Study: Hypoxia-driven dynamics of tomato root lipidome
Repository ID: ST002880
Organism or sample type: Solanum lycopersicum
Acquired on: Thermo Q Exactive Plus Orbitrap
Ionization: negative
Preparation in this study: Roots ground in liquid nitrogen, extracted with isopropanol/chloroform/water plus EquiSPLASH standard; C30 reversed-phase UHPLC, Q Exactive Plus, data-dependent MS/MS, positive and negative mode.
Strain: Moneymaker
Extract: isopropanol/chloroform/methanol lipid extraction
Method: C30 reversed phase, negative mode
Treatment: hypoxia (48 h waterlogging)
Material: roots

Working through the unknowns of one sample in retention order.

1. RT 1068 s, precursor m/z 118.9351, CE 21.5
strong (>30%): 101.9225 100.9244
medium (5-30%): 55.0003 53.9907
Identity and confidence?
Reads as inorganic or metal-containing ion. A better scan would help confirm this. The spectrum may be mixed.

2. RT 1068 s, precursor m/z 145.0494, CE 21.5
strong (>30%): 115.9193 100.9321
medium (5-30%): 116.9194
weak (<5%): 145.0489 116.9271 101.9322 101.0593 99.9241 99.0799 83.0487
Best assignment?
Reads as inorganic or metal-containing ion. The spectrum may be mixed.

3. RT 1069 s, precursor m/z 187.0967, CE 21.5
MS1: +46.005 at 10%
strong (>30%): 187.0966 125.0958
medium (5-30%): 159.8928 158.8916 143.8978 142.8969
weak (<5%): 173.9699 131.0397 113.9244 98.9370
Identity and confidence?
Reads as inorganic or metal-containing ion. A better scan would help confirm this.
